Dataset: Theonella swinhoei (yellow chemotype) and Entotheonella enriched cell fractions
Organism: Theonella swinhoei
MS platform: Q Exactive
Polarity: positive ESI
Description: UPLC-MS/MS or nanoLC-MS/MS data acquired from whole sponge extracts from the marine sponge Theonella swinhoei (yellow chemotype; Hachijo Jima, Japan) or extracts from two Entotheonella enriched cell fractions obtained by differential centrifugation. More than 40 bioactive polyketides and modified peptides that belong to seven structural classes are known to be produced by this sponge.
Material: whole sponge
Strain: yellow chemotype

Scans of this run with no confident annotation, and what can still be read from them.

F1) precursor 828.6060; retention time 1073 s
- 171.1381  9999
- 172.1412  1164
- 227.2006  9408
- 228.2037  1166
Likely CCCCCCCCCCCC(=O)OCCOCCOCCOCCOCCOCCOCCOCCOCCOCCOCCOC(=O)CCCCCCC or a close isomer (C42H82O14, [M+NH4]+).
Peaks: 171.1381 C10H19O2+; 227.2006 C14H27O2+
Ranked candidates for C42H82O14 [M+NH4]+: CCCCCCCCCCCC(=O)OCCOCCOCCOCCOCCOCCOCCOCCOCCOCCOCCOC(=O)CCCCCCC: 0.75; none of these: 0.25

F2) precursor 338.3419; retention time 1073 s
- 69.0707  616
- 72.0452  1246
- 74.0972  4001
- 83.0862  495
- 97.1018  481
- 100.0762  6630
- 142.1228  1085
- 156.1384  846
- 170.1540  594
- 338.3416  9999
Ion C22H44NO+, likely [M+H]+ of C22H43NO; structure open. Class: Fatty Acyls.
Peaks: 69.0707 C5H9+; 72.0452 C3H6NO+; 74.0972 C4H12N+; 83.0862 C6H11+; 97.1018 C7H13+; 100.0762 C5H10NO+; 142.1228 C8H16NO+; 156.1384 C9H18NO+; 170.1540 C10H20NO+; 338.3416 C22H44NO+ precursor

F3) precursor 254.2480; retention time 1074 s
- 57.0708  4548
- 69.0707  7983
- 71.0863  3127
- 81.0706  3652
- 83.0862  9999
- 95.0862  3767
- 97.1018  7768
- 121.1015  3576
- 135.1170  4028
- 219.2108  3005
Ion C16H32NO+, likely [M+H]+ of C16H31NO; structure open. Class: Fatty Acyls.
Peaks: 57.0708 C4H9+; 69.0707 C5H9+; 71.0863 C5H11+; 81.0706 C6H9+; 83.0862 C6H11+; 95.0862 C7H11+; 97.1018 C7H13+; 121.1015 C9H13+; 135.1170 C10H15+; 219.2108 C16H27+ loss of H2O + NH3

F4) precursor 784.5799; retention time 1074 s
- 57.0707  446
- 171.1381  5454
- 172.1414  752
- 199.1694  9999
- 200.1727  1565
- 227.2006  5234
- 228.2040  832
Tentatively CCCCCCCCCCCC(=O)OCCOCCOCCOCCOCCOCCOCCOCCOCCOCCOC(=O)CCCCCCC or a related isomer (C40H78O13, [M+NH4]+).
Peaks: 57.0707 C4H9+; 171.1381 C10H19O2+; 199.1694 C12H23O2+; 227.2006 C14H27O2+
Ranked candidates for C40H78O13 [M+NH4]+: CCCCCCCCCCCC(=O)OCCOCCOCCOCCOCCOCCOCCOCCOCCOCCOC(=O)CCCCCCC: 0.69; CCCCCCCCCCCC(=O)OCCOCCOCCOCCOCCOCCOCCOCCOCCOCCOC(=O)C(CC)CCCC: 0.05; none of these: 0.26

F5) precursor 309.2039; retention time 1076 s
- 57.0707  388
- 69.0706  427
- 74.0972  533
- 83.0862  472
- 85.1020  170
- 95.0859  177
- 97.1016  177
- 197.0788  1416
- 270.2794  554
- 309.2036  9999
Ion C16H30NaO4+, likely [M+Na]+ of C16H30O4; structure open. This scan alone may not settle the call.
Peaks: 57.0707 C4H9+; 69.0706 C5H9+; 83.0862 C6H11+; 85.1020 C6H13+; 95.0859 C7H11+; 97.1016 C7H13+; 197.0788 C8H14NaO4+; 309.2036 C16H30NaO4+ precursor

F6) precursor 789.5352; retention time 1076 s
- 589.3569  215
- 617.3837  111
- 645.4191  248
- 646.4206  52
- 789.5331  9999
Tentatively CCCCCCCCCCCC(=O)OCCOCCOCCOCCOCCOCCOCCOCCOCCOCCOC(=O)CCCCCCC or a related isomer (C40H78O13, [M+Na]+). Class: Glycerolipids. This ion alone may not settle the call.
Peaks: 589.3569 C28H54NaO11+; 645.4191 C32H62NaO11+; 789.5331 C40H78NaO13+ precursor

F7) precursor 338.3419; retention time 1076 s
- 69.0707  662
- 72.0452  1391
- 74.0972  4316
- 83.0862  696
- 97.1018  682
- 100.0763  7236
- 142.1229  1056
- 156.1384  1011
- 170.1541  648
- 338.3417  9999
Ion C22H44NO+, likely [M+H]+ of C22H43NO; structure open.
Peaks: 69.0707 C5H9+; 72.0452 C3H6NO+; 74.0972 C4H12N+; 83.0862 C6H11+; 97.1018 C7H13+; 100.0763 C5H10NO+; 142.1229 C8H16NO+; 156.1384 C9H18NO+; 170.1541 C10H20NO+; 338.3417 C22H44NO+ precursor

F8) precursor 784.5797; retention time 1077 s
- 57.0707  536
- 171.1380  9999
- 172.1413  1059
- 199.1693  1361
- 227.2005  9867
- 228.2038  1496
Likely CCCCCCCCCCCC(=O)OCCOCCOCCOCCOCCOCCOCCOCCOCCOCCOC(=O)CCCCCCC or a close isomer (C40H78O13, [M+NH4]+). Class: Glycerolipids.
Peaks: 57.0707 C4H9+; 171.1380 C10H19O2+; 199.1693 C12H23O2+; 227.2005 C14H27O2+
Ranked candidates for C40H78O13 [M+NH4]+: CCCCCCCCCCCC(=O)OCCOCCOCCOCCOCCOCCOCCOCCOCCOCCOC(=O)CCCCCCC: 0.72; CCCCCCCCCCCC(=O)OCCOCCOCCOCCOCCOCCOCCOCCOCCOCCOC(=O)C(CC)CCCC: 0.05; none of these: 0.23

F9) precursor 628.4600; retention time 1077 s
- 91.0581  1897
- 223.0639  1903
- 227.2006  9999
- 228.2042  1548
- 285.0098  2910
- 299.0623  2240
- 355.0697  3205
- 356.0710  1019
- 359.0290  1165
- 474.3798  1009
No confident formula. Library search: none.

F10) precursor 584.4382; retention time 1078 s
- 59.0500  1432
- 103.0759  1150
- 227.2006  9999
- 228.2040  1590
Tentatively CCCCCCCCCCCC(=O)OCCOCCOCCOCCOCCOCCOCCOCCOC or a related isomer (C29H58O10, [M+NH4]+). Class: Fatty Acyls.
Peaks: 59.0500 C3H7O+; 103.0759 C5H11O2+; 227.2006 C14H27O2+
Ranked candidates for C29H58O10 [M+NH4]+: CCCCCCCCCCCC(=O)OCCOCCOCCOCCOCCOCCOCCOCCOC: 0.54; none of these: 0.46

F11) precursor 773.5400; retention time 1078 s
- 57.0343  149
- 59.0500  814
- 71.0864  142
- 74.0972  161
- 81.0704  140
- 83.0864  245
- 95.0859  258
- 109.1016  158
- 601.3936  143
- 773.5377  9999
Tentatively CCCCCCCCCCCC(=O)OCCOCCOCCOCCOCCOCCOCCOCCOCCOC(=O)CCCCCCCCC or a related isomer (C40H78O12, [M+Na]+). This ion alone may not settle the call.
Peaks: 57.0343 C3H5O+; 59.0500 C3H7O+; 71.0864 C5H11+; 81.0704 C6H9+; 83.0864 C6H11+; 95.0859 C7H11+; 109.1016 C8H13+; 601.3936 C30H58NaO10+; 773.5377 C40H78NaO12+ precursor

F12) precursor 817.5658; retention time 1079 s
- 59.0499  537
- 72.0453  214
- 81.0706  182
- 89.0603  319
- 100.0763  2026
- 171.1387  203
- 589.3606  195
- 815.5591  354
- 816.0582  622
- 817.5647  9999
Composition C42H82NaO13+; not identified further. This ion alone may not settle the call.

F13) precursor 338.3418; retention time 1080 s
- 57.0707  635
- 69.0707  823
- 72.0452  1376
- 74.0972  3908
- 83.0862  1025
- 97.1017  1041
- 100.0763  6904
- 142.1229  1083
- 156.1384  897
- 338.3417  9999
Ion C22H44NO+, likely [M+H]+ of C22H43NO; structure open.
Peaks: 57.0707 C4H9+; 69.0707 C5H9+; 72.0452 C3H6NO+; 74.0972 C4H12N+; 83.0862 C6H11+; 97.1017 C7H13+; 100.0763 C5H10NO+; 142.1229 C8H16NO+; 156.1384 C9H18NO+; 338.3417 C22H44NO+ precursor

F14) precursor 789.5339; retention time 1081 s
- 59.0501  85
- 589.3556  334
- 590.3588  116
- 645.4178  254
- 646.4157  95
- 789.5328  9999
Composition C40H78NaO13+; not identified further. This ion alone may not settle the call.

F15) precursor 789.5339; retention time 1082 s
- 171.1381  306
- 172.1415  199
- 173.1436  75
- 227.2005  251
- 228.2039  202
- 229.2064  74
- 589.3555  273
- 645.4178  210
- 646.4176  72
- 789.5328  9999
Composition C40H78NaO13+; not identified further. This ion alone may not settle the call.

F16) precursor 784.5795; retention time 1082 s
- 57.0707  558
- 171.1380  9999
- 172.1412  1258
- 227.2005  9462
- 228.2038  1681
Likely CCCCCCCCCCCC(=O)OCCOCCOCCOCCOCCOCCOCCOCCOCCOCCOC(=O)CCCCCCC or a close isomer (C40H78O13, [M+NH4]+).
Peaks: 57.0707 C4H9+; 171.1380 C10H19O2+; 227.2005 C14H27O2+
Ranked candidates for C40H78O13 [M+NH4]+: CCCCCCCCCCCC(=O)OCCOCCOCCOCCOCCOCCOCCOCCOCCOCCOC(=O)CCCCCCC: 0.72; CCCCCCCCCCCC(=O)OCCOCCOCCOCCOCCOCCOCCOCCOCCOCCOC(=O)C(CC)CCCC: 0.05; none of these: 0.23

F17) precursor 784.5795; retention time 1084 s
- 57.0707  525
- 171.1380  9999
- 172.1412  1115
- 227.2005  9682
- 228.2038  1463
Likely CCCCCCCCCCCC(=O)OCCOCCOCCOCCOCCOCCOCCOCCOCCOCCOC(=O)CCCCCCC or a close isomer (C40H78O13, [M+NH4]+).
Peaks: 57.0707 C4H9+; 171.1380 C10H19O2+; 227.2005 C14H27O2+
Ranked candidates for C40H78O13 [M+NH4]+: CCCCCCCCCCCC(=O)OCCOCCOCCOCCOCCOCCOCCOCCOCCOCCOC(=O)CCCCCCC: 0.72; CCCCCCCCCCCC(=O)OCCOCCOCCOCCOCCOCCOCCOCCOCCOCCOC(=O)C(CC)CCCC: 0.05; none of these: 0.23

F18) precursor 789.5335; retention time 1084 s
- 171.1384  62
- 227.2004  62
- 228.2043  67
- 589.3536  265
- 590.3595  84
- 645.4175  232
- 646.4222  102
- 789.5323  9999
Composition C40H78NaO13+; not identified further. This ion alone may not settle the call.

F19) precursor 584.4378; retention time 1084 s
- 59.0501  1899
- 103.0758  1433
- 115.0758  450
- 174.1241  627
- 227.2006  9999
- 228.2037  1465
Tentatively CCCCCCCCCCCC(=O)OCCOCCOCCOCCOCCOCCOCCOCCOC or a related isomer (C29H58O10, [M+NH4]+).
Peaks: 59.0501 C3H7O+; 103.0758 C5H11O2+; 115.0758 C6H11O2+; 227.2006 C14H27O2+
Ranked candidates for C29H58O10 [M+NH4]+: CCCCCCCCCCCC(=O)OCCOCCOCCOCCOCCOCCOCCOCCOC: 0.52; none of these: 0.48

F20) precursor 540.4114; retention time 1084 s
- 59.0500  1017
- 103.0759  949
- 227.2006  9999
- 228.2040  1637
Tentatively CCCCCCCCCCCC(=O)OCCOCCOCCOCCOCCOCCOCCOC or a related isomer (C27H54O9, [M+NH4]+). Class: Fatty Acyls.
Peaks: 59.0500 C3H7O+; 103.0759 C5H11O2+; 227.2006 C14H27O2+
Ranked candidates for C27H54O9 [M+NH4]+: CCCCCCCCCCCC(=O)OCCOCCOCCOCCOCCOCCOCCOC: 0.50; none of these: 0.50

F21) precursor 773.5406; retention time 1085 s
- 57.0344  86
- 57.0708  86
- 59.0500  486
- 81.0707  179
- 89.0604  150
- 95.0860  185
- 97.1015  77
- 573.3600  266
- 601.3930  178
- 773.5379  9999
Tentatively CCCCCCCCCCCC(=O)OCCOCCOCCOCCOCCOCCOCCOCCOCCOC(=O)CCCCCCCCC or a related isomer (C40H78O12, [M+Na]+). This ion alone may not settle the call.
Peaks: 57.0344 C3H5O+; 57.0708 C4H9+; 59.0500 C3H7O+; 81.0707 C6H9+; 89.0604 C4H9O2+; 95.0860 C7H11+; 97.1015 C7H13+; 601.3930 C30H58NaO10+; 773.5379 C40H78NaO12+ precursor

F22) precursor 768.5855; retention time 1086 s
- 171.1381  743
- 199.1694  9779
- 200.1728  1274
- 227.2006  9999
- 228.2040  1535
Likely CCCCCCCCCCCC(=O)OCCOCCOCCOCCOCCOCCOCCOCCOCCOC(=O)CCCCCCCCC or a close isomer (C40H78O12, [M+NH4]+).
Peaks: 171.1381 C10H19O2+; 199.1694 C12H23O2+; 227.2006 C14H27O2+
Ranked candidates for C40H78O12 [M+NH4]+: CCCCCCCCCCCC(=O)OCCOCCOCCOCCOCCOCCOCCOCCOCCOC(=O)CCCCCCCCC: 0.79; none of these: 0.21

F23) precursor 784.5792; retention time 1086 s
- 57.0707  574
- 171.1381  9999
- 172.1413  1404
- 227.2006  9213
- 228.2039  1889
Likely CCCCCCCCCCCC(=O)OCCOCCOCCOCCOCCOCCOCCOCCOCCOCCOC(=O)CCCCCCC or a close isomer (C40H78O13, [M+NH4]+). Class: Glycerolipids.
Peaks: 57.0707 C4H9+; 171.1381 C10H19O2+; 227.2006 C14H27O2+
Ranked candidates for C40H78O13 [M+NH4]+: CCCCCCCCCCCC(=O)OCCOCCOCCOCCOCCOCCOCCOCCOCCOCCOC(=O)CCCCCCC: 0.72; CCCCCCCCCCCC(=O)OCCOCCOCCOCCOCCOCCOCCOCCOCCOCCOC(=O)C(CC)CCCC: 0.05; none of these: 0.23

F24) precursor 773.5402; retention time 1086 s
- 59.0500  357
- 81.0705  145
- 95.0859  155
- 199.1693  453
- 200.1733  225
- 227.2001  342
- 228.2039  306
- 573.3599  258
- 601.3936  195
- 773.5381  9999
Tentatively CCCCCCCCCCCC(=O)OCCOCCOCCOCCOCCOCCOCCOCCOCCOC(=O)CCCCCCCCC or a related isomer (C40H78O12, [M+Na]+). Class: Glycerolipids. This ion alone may not settle the call.
Peaks: 59.0500 C3H7O+; 81.0705 C6H9+; 95.0859 C7H11+; 199.1693 C12H23O2+; 601.3936 C30H58NaO10+; 773.5381 C40H78NaO12+ precursor

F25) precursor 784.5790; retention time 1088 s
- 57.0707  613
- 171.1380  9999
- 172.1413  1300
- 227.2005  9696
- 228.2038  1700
Likely CCCCCCCCCCCC(=O)OCCOCCOCCOCCOCCOCCOCCOCCOCCOCCOC(=O)CCCCCCC or a close isomer (C40H78O13, [M+NH4]+).
Peaks: 57.0707 C4H9+; 171.1380 C10H19O2+; 227.2005 C14H27O2+
Ranked candidates for C40H78O13 [M+NH4]+: CCCCCCCCCCCC(=O)OCCOCCOCCOCCOCCOCCOCCOCCOCCOCCOC(=O)CCCCCCC: 0.72; CCCCCCCCCCCC(=O)OCCOCCOCCOCCOCCOCCOCCOCCOCCOCCOC(=O)C(CC)CCCC: 0.05; none of these: 0.23

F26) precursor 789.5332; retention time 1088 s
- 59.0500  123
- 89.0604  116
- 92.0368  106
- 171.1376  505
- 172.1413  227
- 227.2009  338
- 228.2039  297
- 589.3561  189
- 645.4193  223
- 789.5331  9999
Tentatively CCCCCCCCCCCC(=O)OCCOCCOCCOCCOCCOCCOCCOCCOCCOCCOC(=O)CCCCCCC or a related isomer (C40H78O13, [M+Na]+). This ion alone may not settle the call.
Peaks: 59.0500 C3H7O+; 89.0604 C4H9O2+; 171.1376 C10H19O2+; 227.2009 C14H27O2+; 589.3561 C28H54NaO11+; 645.4193 C32H62NaO11+; 789.5331 C40H78NaO13+ precursor

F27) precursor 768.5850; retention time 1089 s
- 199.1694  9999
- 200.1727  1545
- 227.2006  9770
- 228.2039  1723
Likely CCCCCCCCCCCC(=O)OCCOCCOCCOCCOCCOCCOCCOCCOCCOC(=O)CCCCCCCCC or a close isomer (C40H78O12, [M+NH4]+).
Peaks: 199.1694 C12H23O2+; 227.2006 C14H27O2+
Ranked candidates for C40H78O12 [M+NH4]+: CCCCCCCCCCCC(=O)OCCOCCOCCOCCOCCOCCOCCOCCOCCOC(=O)CCCCCCCCC: 0.78; none of these: 0.22

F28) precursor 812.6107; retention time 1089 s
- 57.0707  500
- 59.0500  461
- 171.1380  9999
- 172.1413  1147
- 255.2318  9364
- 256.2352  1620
Ion C42H86NO13+, likely [M+NH4]+ of C42H82O13; structure open.
Peaks: 57.0707 C4H9+; 59.0500 C3H7O+; 171.1380 C10H19O2+; 255.2318 C16H31O2+
Ranked candidates for C42H82O13 [M+NH4]+: CCCCCCCCCCCC(=O)OCCOCCOCCOCCOCCOCCOCCOCCOCCOCCOC(=O)CCCCCCCCC: 0.32; CCCCCCCCCCCCCC(=O)OCCOCCOCCOCCOCCOCCOCCOCCOCCOCCOC(=O)CCCCCCC (in silico): 0.09; none of these: 0.59

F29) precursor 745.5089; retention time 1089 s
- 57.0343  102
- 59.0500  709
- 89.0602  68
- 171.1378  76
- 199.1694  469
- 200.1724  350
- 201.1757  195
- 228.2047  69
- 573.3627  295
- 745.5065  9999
Tentatively CCCCCCCCCCCC(=O)OCCOCCOCCOCCOCCOCCOCCOCCOCCOC(=O)CCCCCCC or a related isomer (C38H74O12, [M+Na]+). This ion alone may not settle the call.
Peaks: 57.0343 C3H5O+; 59.0500 C3H7O+; 89.0602 C4H9O2+; 171.1378 C10H19O2+; 199.1694 C12H23O2+; 573.3627 C28H54NaO10+; 745.5065 C38H74NaO12+ precursor

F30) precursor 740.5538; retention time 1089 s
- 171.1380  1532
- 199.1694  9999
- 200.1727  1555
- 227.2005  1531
Tentatively CCCCCCCCCCCC(=O)OCCOCCOCCOCCOCCOCCOCCOCCOCCOC(=O)CCCCCCC or a related isomer (C38H74O12, [M+NH4]+). This scan alone may not settle the call.
Peaks: 171.1380 C10H19O2+; 199.1694 C12H23O2+; 227.2005 C14H27O2+
Ranked candidates for C38H74O12 [M+NH4]+: CCCCCCCCCCCC(=O)OCCOCCOCCOCCOCCOCCOCCOCCOCCOC(=O)CCCCCCC: 0.63; CCCCCCCCCCCC(=O)OCCOCCOCCOCCOCCOCCOCCOCCOCCOC(=O)C(CC)CCCC: 0.05; none of these: 0.32
